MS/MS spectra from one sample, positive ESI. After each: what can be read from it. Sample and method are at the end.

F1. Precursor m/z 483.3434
95.0864 (9, C7H11+), 114.0535 (9), 125.0950 (18), 130.1044 (9), 133.0641 (9, C9H9O+), 136.1266 (9), 143.0853 (17, C11H11+), 158.0800 (10), 159.1148 (15), 173.1344 (10), 175.1447 (9, C8H19N2O2+), 195.1696 (10), 198.1159 (9), 198.1215 (9), 209.1326 (34, C16H17+), 212.1265 (10), 213.1646 (16, C16H21+), 224.1687 (9), 225.1340 (12, C9H21O6+), 225.1720 (22), 227.1444 (23, C16H19O+), 227.1756 (13, C12H23N2O2+), 229.1582 (9, C16H21O+), 237.1643 (11, C18H21+), 240.1738 (10), 253.1949 (12, C19H25+), 254.1985 (14), 255.1789 (9), 264.1622 (9), 281.1740 (12, C16H25O4+), 294.0305 (9), 319.2410 (49, C24H31+), 337.2546 (59, C24H33O+), 338.2539 (20, C16H36NO6+), 412.2875 (100), 413.2902 (20)
Ion formula C26H47N2O6+; adduct and structure open. Likely class: Steroids and steroid derivatives. RT = 287 s

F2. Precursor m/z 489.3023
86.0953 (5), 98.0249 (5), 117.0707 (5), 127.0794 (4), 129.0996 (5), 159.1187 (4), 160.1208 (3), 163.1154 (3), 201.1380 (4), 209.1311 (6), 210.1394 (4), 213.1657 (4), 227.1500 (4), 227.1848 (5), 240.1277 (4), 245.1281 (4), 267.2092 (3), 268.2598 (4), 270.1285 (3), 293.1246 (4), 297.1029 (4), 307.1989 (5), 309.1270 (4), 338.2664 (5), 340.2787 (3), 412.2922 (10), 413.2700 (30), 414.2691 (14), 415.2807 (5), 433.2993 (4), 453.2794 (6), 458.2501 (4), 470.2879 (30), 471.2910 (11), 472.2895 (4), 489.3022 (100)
Best ion formula, uncertain: C26H43NNaO6+. The selected precursor is its M+1 isotope peak. RT = 305 s

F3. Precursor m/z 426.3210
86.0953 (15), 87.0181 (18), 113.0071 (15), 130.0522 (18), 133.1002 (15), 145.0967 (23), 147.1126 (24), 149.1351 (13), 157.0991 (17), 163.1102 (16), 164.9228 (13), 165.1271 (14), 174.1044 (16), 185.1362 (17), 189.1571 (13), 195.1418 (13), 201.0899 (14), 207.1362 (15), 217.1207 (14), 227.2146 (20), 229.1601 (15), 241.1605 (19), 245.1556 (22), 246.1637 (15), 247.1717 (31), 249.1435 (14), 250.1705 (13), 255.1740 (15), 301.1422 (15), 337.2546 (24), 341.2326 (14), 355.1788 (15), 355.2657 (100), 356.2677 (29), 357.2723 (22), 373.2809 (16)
Best ion formula, uncertain: C24H44NO5+. Much of the strong signal is not assigned to this ion. RT = 329 s

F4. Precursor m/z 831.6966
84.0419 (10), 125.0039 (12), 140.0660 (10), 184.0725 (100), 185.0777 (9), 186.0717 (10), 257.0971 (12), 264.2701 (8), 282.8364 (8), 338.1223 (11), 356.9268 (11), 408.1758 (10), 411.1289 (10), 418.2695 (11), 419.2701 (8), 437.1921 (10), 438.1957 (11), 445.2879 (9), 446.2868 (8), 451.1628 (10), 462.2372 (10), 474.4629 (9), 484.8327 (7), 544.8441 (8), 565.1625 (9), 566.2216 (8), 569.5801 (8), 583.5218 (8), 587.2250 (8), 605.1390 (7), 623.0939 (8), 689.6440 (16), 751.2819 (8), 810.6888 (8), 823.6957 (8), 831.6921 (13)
Tentatively the lipid SM 42:1;O3 (C47H95N2O7P, [M+H]+). RT = 378 s

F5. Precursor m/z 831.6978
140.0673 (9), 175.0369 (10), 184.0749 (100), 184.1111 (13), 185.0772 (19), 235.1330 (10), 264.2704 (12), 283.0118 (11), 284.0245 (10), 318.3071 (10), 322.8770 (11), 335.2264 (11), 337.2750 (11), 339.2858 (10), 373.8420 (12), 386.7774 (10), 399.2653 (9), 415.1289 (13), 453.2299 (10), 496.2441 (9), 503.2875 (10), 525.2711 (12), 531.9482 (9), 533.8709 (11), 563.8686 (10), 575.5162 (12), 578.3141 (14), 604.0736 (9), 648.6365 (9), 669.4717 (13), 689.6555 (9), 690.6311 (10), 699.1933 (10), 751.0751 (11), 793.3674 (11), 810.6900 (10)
Best ion formula, uncertain: C47H96N2O7P+. This scan alone may not settle the call. RT = 380 s

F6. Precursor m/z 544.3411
104.1029 (12), 119.0839 (9), 124.9986 (10), 135.1219 (10), 146.9826 (12), 147.1465 (16), 178.9933 (10), 184.0742 (100), 185.0879 (17), 195.0780 (14, C7H16O4P+), 227.1219 (10), 228.1055 (13), 233.0922 (13), 266.8681 (9), 272.2954 (12, C17H38NO+), 280.2349 (9), 293.1757 (10, C17H25O4+), 313.2734 (10, C19H37O3+), 318.3035 (12), 320.9404 (10), 335.2150 (18), 337.2737 (10, C21H37O3+), 338.2796 (11), 352.3003 (10, C25H38N+), 354.9393 (10), 357.2234 (9), 416.3205 (9), 424.2097 (9), 427.1749 (10), 451.1883 (10), 463.9441 (10), 484.2621 (18), 498.3098 (10), 528.9952 (11), 542.3331 (10), 544.3350 (16)
Likely formula C28H50NO7P ([M+H]+, ion C28H51NO7P+). RT = 380 s

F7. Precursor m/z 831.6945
61.0742 (6), 81.0350 (8), 97.1020 (6, C7H13+), 104.1081 (7, C5H14NO+), 152.0574 (5), 172.0854 (5), 184.0731 (100), 185.0784 (8), 227.1996 (9), 240.2353 (7), 279.2339 (6), 308.2935 (6), 313.1781 (6, C13H30O6P+), 316.3309 (5), 337.2820 (9), 367.1459 (5), 427.2238 (5), 483.0700 (5), 518.3116 (6), 518.3551 (6), 520.3468 (8), 529.3102 (6), 543.3225 (16), 551.4896 (6, C30H68N2O4P+), 552.5264 (6), 558.0630 (8), 562.1936 (6), 565.4410 (5), 580.0836 (7), 586.9452 (6), 619.6407 (5, C42H83O2+), 632.6218 (7), 645.7231 (5), 688.5790 (5), 690.6722 (7), 831.6942 (13, C47H96N2O7P+ (precursor))
Best ion formula, uncertain: C47H96N2O7P+. RT = 395 s

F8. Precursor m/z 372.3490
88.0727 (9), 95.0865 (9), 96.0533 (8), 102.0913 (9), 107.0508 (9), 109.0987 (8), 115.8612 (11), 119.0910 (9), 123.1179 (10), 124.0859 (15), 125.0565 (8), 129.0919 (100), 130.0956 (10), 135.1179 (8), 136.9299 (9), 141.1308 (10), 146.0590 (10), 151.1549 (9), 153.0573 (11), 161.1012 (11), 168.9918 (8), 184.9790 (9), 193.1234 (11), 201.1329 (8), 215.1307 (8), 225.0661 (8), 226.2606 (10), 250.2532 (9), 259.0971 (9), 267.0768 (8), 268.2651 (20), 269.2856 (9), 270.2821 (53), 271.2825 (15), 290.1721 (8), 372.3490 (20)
Best ion formula, uncertain: C22H46NO3+. This scan alone may not settle the call. RT = 427 s

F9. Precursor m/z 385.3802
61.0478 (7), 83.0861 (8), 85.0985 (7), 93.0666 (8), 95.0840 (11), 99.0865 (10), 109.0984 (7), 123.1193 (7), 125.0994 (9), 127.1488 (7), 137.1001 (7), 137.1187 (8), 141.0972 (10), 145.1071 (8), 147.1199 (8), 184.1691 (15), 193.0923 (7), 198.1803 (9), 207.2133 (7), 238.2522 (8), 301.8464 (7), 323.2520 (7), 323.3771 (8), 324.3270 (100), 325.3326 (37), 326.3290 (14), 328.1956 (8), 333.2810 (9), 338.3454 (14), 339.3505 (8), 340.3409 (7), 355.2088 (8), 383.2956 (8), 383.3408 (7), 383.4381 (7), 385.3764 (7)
By mass alone: 127.1488 C9H19+, 83.0861 C6H11+. No confident formula. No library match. RT = 470 s

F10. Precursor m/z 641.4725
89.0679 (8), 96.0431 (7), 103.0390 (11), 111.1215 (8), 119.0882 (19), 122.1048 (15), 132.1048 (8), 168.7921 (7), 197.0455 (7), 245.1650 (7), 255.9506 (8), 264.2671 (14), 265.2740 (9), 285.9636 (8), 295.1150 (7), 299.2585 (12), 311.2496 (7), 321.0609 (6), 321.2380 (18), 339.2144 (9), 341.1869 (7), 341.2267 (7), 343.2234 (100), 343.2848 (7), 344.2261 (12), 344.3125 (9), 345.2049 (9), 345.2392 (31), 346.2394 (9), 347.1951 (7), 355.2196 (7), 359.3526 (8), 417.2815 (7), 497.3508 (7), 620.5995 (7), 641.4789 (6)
By mass alone: 103.0390 C4H7O3+. Formula candidates: C35H65N2O8+ (57% of fragment height). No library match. RT = 473 s

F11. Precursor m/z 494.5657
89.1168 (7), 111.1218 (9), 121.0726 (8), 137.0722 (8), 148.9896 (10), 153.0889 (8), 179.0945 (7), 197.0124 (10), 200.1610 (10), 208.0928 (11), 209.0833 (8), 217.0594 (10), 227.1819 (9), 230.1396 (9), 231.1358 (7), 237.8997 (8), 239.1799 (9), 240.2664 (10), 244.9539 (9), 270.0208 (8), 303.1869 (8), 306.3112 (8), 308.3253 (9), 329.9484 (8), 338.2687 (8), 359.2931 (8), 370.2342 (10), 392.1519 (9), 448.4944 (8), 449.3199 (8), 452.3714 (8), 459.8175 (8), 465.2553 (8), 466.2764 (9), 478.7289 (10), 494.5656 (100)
Best ion formula, uncertain: C34H72N+. This scan alone may not settle the call. RT = 492 s

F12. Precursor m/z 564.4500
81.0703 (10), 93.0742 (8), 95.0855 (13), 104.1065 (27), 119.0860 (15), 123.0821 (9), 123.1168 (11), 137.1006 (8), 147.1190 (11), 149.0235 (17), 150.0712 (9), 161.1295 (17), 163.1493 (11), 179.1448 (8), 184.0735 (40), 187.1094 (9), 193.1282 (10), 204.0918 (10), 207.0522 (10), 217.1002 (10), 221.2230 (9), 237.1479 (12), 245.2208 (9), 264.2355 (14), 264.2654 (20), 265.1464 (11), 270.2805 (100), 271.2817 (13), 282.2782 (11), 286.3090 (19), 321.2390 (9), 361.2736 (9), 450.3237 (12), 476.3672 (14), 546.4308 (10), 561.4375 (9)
By mass alone: 123.1168 C9H15+, 119.0860 C9H11+, 104.1065 C5H14NO+, 95.0855 C7H11+, 81.0703 C6H9+. Often a marker: 104.1065 (choline); isomers are possible. No confident formula. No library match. RT = 519 s

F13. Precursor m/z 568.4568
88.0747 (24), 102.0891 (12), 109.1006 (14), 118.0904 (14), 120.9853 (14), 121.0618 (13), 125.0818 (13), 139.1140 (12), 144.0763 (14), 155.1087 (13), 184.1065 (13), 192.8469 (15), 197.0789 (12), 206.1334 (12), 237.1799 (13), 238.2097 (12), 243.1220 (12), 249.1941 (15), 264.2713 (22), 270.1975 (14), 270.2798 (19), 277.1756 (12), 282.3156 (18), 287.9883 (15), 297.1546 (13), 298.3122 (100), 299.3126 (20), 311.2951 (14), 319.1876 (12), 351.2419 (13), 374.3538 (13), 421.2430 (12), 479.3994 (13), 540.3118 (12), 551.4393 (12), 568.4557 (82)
Best ion formula, uncertain: C33H62NO6+. This scan alone may not settle the call. RT = 536 s

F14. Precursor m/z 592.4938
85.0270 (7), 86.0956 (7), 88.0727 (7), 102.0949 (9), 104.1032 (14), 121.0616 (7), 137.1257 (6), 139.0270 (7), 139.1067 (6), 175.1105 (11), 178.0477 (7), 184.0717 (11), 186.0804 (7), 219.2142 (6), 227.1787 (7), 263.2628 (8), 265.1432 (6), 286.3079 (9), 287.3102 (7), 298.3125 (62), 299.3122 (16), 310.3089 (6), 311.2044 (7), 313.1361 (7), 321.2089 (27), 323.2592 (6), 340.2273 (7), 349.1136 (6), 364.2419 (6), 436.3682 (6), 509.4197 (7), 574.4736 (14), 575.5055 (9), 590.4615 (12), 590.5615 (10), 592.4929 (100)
Best ion formula, uncertain: C36H66NO5+. This scan alone may not settle the call. RT = 536 s

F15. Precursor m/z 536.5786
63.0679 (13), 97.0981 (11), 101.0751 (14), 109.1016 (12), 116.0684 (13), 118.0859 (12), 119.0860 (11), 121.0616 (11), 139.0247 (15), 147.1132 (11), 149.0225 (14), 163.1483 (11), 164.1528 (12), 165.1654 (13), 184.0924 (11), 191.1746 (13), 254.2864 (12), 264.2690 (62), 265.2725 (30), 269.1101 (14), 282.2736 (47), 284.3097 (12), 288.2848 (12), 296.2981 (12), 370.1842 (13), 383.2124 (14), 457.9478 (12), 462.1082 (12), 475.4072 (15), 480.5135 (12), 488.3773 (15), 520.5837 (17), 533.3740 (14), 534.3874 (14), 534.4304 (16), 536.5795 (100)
Best ion formula, uncertain: C36H74NO+. This scan alone may not settle the call. Much of the strong signal is not assigned to this ion. RT = 595 s

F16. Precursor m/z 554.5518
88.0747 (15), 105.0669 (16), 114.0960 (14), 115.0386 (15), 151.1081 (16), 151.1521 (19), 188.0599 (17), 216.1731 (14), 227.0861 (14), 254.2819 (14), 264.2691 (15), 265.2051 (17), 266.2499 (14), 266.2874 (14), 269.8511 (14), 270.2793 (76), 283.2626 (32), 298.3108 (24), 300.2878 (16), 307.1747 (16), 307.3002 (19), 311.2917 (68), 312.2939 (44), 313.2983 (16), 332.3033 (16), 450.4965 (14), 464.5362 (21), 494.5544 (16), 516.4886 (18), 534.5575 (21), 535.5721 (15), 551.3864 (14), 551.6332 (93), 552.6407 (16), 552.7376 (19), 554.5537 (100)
By mass alone: 151.1081 C5H15N2O3+, 115.0386 C5H7O3+. No confident formula. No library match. RT = 613 s

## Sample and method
Source: Homo sapiens sputum microbiota with fermented food microbes
MS platform: maXis
Study design: Co-cultures of cystic fibrosis sputum samples with fermented food samples were grown in the WinCF system. Designs include fermented foods alone, sputum alone, sputum with food, and fermented foods at varying pH.
This injection: material: cystic fibrosis sputum; treatment: co-culture with fermented food FF12
Study: CF Sputum vs. Food
